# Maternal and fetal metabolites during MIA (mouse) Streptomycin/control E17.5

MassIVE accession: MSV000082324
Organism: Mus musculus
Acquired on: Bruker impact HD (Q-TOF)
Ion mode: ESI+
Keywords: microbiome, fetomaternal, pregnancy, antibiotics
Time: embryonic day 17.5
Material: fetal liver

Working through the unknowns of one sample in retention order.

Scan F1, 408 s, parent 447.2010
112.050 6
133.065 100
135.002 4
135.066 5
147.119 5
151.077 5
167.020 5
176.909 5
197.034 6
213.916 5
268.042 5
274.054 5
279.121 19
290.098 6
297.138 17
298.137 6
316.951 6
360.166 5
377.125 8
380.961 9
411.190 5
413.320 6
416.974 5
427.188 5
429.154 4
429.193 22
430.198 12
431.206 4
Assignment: Ion formula probably C24H31O8+.
Assigned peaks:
- 133.065 C9H9O+
- 135.066 C5H11O4+
- 167.020 C4H7O7+
- 377.125 C19H21O8+ loss of C5H10
- 429.193 C24H29O7+ loss of H2O
- 430.198 C24H30O7+•

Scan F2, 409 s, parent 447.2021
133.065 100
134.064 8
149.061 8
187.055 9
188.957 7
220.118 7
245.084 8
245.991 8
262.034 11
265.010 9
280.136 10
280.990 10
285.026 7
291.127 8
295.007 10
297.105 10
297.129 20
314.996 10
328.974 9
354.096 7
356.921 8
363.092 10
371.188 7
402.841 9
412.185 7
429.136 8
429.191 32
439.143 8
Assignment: Ion formula probably C24H31O8+.
Assigned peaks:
- 133.065 C9H9O+
- 149.061 C9H9O2+
- 297.129 C22H17O+ loss of C2H14O7
- 429.191 C24H29O7+ loss of H2O

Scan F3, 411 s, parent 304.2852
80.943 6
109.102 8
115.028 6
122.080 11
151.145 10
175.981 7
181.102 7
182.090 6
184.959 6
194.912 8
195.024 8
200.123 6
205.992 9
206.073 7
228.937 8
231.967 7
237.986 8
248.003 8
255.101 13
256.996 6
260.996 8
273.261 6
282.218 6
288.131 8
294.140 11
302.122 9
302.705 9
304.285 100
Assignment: Ion formula probably C17H38NO3+. This scan alone may not settle the call.

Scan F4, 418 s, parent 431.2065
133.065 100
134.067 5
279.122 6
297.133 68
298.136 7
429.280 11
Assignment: Ion formula probably C24H31O7+. This scan alone may not settle the call.
Assigned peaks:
- 133.065 C9H9O+
- 297.133 C15H21O6+ loss of C9H10O

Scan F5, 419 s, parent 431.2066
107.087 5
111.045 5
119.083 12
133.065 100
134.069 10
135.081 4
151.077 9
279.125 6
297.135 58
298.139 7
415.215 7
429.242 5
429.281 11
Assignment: Ion formula probably C24H31O7+. This scan alone may not settle the call.
Assigned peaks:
- 107.087 C8H11+
- 111.045 C6H7O2+
- 133.065 C9H9O+
- 135.081 C9H11O+
- 297.135 C15H21O6+ loss of C9H10O

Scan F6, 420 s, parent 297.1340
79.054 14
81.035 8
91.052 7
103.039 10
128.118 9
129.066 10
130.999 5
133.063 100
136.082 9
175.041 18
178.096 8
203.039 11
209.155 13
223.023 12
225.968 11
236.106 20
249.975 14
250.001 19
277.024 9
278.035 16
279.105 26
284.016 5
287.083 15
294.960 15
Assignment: Fragments with one fitting formula: 129.066 C5H9N2O2+, 103.039 C4H7O3+, 79.054 C6H7+.

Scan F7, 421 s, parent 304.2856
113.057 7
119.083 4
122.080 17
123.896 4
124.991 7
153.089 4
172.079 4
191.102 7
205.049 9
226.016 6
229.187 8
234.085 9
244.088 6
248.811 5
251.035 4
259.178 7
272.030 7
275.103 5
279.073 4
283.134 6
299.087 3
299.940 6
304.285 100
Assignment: Ion formula probably C17H38NO3+. This scan alone may not settle the call.

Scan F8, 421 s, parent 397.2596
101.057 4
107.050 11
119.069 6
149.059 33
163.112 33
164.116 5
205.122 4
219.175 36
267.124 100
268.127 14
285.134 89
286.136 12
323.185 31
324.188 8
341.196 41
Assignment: Tentatively CC(C)(C)c1cc(CCC(=O)OCC(CO)(CO)CO)cc(C(C)(C)C)c1O or a related isomer (C22H36O6, [M+H]+).
Ranked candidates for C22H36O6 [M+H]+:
- CC(C)(C)c1cc(CCC(=O)OCC(CO)(CO)CO)cc(C(C)(C)C)c1O, p=0.49
- not listed, p=0.51
Assigned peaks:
- 107.050 C7H7O+
- 149.059 C9H9O2+
- 163.112 C11H15O+
- 205.122 C13H17O2+ loss of C9H20O4
- 219.175 C15H23O+ loss of C7H14O5
- 267.124 C14H19O5+ loss of C8H18O
- 285.134 C14H21O6+ loss of C8H16
- 323.185 C18H27O5+ loss of C4H10O
- 341.196 C18H29O6+ loss of C4H8

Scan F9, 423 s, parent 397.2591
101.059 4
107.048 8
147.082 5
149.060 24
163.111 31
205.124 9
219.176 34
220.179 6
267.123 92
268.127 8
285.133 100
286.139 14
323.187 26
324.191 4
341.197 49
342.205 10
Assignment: Tentatively CC(C)(C)c1cc(CCC(=O)OCC(CO)(CO)CO)cc(C(C)(C)C)c1O or a related isomer (C22H36O6, [M+H]+). Class: Fatty Acyls.
Ranked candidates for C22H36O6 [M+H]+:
- CC(C)(C)c1cc(CCC(=O)OCC(CO)(CO)CO)cc(C(C)(C)C)c1O, p=0.49
- not listed, p=0.51
Assigned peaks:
- 101.059 C5H9O2+
- 149.060 C9H9O2+
- 163.111 C11H15O+
- 219.176 C15H23O+ loss of C7H14O5
- 267.123 C14H19O5+ loss of C8H18O
- 285.133 C14H21O6+ loss of C8H16
- 323.187 C18H27O5+ loss of C4H10O
- 341.197 C18H29O6+ loss of C4H8
- 342.205 C18H30O6+•

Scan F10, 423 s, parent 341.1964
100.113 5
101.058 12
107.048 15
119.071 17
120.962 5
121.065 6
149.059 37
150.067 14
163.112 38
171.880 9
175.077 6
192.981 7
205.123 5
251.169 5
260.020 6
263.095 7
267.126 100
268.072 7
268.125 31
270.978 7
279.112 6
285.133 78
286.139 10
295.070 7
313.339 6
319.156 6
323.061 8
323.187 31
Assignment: Neutral losses: H2O to 323.187. Fragments with one fitting formula: 121.065 C8H9O+, 119.071 C5H11O3+.

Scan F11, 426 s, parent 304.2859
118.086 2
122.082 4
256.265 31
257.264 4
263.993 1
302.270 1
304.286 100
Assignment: The ion is C17H38NO3+. This scan alone may not settle the call.
Assigned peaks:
- 118.086 C5H12NO2+ loss of C12H26O
- 122.082 C4H12NO3+ loss of C13H26
- 256.265 C16H34NO+ loss of CH4O2
- 304.286 precursor

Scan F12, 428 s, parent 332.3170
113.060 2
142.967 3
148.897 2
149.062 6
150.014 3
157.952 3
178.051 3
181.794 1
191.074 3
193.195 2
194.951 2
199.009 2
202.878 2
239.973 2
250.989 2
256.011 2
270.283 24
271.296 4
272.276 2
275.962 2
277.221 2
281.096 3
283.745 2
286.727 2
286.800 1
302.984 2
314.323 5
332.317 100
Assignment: Ion formula probably C19H42NO3+. This scan alone may not settle the call.

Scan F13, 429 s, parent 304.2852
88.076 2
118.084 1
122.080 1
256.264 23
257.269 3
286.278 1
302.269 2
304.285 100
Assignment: Tentatively N,N-bis(2-hydroxyethyl)tridecan-1-amine oxide, CCCCCCCCCCCCC[N+]([O-])(CCO)CCO or a related isomer (C17H37NO3, [M+H]+).
Ranked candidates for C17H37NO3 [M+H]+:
- N,N-bis(2-hydroxyethyl)tridecan-1-amine oxide, CCCCCCCCCCCCC[N+]([O-])(CCO)CCO, p=0.40
- not listed, p=0.60
Assigned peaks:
- 88.076 C4H10NO+
- 256.264 C16H34NO+ loss of CH4O2
- 304.285 precursor

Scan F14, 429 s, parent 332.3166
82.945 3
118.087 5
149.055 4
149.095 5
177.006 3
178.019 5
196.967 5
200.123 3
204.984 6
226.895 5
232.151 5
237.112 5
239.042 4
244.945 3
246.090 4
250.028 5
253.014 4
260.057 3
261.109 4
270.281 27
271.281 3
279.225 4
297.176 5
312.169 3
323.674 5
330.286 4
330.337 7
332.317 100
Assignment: Ion formula probably C19H42NO3+. This scan alone may not settle the call.

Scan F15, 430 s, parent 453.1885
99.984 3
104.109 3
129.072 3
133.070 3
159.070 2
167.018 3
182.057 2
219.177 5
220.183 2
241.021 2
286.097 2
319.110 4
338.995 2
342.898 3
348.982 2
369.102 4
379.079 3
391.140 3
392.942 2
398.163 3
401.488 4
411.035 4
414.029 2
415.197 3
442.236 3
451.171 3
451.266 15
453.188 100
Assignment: Ion formula probably C24H30NaO7+.
